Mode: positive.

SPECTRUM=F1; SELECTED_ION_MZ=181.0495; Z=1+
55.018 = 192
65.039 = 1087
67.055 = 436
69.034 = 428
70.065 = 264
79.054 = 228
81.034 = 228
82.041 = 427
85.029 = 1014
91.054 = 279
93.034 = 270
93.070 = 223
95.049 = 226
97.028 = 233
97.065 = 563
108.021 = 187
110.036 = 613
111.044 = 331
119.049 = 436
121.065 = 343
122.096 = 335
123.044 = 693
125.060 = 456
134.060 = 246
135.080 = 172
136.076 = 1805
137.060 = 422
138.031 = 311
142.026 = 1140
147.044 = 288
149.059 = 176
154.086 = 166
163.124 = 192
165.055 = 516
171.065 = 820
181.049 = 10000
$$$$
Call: Mass differences fit CO2 to 137.060, C3H2O3 to 95.049. Small ions: 125.060 C7H9O2+, 123.044 C7H7O2+, 121.065 C8H9O+, 111.044 C6H7O2+, 97.028 C5H5O2+, 95.049 C6H7O+, 93.070 C7H9+, 93.034 C6H5O+, 91.054 C7H7+, 85.029 C4H5O2+, 81.034 C5H5O+, 79.054 C6H7+, 69.034 C4H5O+, 67.055 C5H7+, 65.039 C5H5+, 55.018 C3H3O+. Possible markers: 91.054 (benzyl or tropylium). It comes off at 41 s.

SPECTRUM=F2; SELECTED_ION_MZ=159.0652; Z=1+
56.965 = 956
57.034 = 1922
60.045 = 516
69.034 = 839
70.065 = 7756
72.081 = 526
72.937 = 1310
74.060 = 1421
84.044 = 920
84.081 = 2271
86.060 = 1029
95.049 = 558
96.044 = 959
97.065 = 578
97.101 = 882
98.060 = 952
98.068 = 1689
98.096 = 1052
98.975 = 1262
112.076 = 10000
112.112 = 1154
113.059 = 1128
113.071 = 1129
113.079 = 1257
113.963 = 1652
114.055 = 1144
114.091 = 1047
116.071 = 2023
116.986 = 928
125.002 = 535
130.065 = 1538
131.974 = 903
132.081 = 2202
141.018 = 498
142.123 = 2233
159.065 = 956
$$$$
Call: Mass differences fit CH2O2 to 113.059. Small ions: 114.055 C5H8NO2+, 113.071 C5H9N2O+, 113.059 C6H9O2+, 98.060 C5H8NO+, 97.065 C6H9O+, 96.044 C5H6NO+, 95.049 C6H7O+, 86.060 C4H8NO+, 84.044 C4H6NO+, 69.034 C4H5O+, 57.034 C3H5O+. It comes off at 42 s.

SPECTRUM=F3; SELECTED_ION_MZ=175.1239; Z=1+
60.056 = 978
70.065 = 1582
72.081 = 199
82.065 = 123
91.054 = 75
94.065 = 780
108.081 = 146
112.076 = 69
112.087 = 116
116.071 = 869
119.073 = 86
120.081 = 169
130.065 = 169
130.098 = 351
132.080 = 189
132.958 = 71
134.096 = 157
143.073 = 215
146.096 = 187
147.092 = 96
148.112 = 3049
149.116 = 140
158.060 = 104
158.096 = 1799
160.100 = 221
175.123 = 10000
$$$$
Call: Mass differences fit NH3 to 158.096, HCN to 148.112. Small ions: 158.096 C11H12N+, 148.112 C10H14N+, 146.096 C10H12N+, 134.096 C9H12N+, 132.080 C9H10N+, 130.065 C9H8N+, 120.081 C8H10N+, 94.065 C6H8N+, 70.065 C4H8N+. Possible markers: 70.065 (proline immonium). It comes off at 41 s.

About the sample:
Source given for the study: C57BL/6N
MS platform: Q Exactive
Extract: methanol-water (1:1)
Material: control food
Method: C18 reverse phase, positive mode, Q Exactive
Latitude and longitude as deposited: 42.06 N, 87.67 W
Time: necropsy
Data set: ONR Primary - Stool
Tags: sleep, GNPS, ONR, Stool, Metabolomics
